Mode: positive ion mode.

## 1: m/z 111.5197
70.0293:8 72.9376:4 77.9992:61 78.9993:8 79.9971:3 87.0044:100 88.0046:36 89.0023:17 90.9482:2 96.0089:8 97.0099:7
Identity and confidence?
No confident match or formula. Observed at 361 s.

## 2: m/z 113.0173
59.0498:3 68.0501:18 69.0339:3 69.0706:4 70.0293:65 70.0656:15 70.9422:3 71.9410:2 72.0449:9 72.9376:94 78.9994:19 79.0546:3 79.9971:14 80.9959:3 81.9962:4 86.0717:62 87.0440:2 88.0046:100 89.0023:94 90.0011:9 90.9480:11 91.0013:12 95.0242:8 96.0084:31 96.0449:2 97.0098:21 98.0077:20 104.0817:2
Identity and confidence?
Unassigned. Observed at 362 s.

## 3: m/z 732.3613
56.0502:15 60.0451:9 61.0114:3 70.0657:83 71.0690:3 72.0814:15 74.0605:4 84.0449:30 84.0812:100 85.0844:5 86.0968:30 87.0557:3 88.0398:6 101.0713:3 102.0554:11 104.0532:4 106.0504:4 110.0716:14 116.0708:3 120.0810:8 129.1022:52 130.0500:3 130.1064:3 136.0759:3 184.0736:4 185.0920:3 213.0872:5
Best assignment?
Small ions: 120.0810 C8H10N+, 110.0716 C5H8N3+, 102.0554 C4H8NO2+, 88.0398 C3H6NO2+, 86.0968 C5H12N+, 84.0812 C5H10N+, 84.0449 C4H6NO+, 72.0814 C4H10N+, 70.0657 C4H8N+, 60.0451 C2H6NO+, 56.0502 C3H6N+. Observed at 376 s.

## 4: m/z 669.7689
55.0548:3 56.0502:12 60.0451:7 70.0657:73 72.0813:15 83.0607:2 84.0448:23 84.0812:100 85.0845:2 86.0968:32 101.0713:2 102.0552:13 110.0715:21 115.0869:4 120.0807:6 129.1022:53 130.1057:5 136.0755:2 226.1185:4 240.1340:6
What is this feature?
Small ions: 120.0807 C8H10N+, 110.0715 C5H8N3+, 102.0552 C4H8NO2+, 86.0968 C5H12N+, 84.0812 C5H10N+, 84.0448 C4H6NO+, 72.0813 C4H10N+, 70.0657 C4H8N+, 60.0451 C2H6NO+, 56.0502 C3H6N+. Observed at 378 s.

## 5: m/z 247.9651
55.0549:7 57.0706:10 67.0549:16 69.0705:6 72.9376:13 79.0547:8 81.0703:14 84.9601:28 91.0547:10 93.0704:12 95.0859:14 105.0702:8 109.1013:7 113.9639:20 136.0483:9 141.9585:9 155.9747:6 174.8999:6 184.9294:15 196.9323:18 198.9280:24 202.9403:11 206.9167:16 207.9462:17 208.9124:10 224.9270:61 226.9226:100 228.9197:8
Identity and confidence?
Reads as inorganic or metal-containing ion. Observed at 380 s.

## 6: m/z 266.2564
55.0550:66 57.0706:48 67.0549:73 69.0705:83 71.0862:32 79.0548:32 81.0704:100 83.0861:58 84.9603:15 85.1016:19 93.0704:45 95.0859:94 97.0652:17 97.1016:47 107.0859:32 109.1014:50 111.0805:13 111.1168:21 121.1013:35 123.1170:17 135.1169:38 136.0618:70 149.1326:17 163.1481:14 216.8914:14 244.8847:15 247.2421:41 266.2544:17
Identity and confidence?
Ion formula probably C18H33O+. The selected precursor is its M+1 isotope peak. Observed at 406 s.

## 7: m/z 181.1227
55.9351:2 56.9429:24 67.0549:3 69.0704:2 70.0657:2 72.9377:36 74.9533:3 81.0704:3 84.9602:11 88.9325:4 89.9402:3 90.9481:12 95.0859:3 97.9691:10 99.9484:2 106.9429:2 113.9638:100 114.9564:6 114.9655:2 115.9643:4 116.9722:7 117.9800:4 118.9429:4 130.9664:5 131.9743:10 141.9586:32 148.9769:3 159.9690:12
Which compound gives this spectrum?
Ion formula probably C11H17O2+. The call may need more than this one scan. Much of the strong signal is not assigned to this ion. Observed at 450 s.

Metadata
Organism: Mus musculus
MS platform: Q Exactive Plus
Intestine segment position: C
Time: 10 days of treatment
Health: uninfected
Treatment: none (uninfected)
Material: large intestine tissue
Study: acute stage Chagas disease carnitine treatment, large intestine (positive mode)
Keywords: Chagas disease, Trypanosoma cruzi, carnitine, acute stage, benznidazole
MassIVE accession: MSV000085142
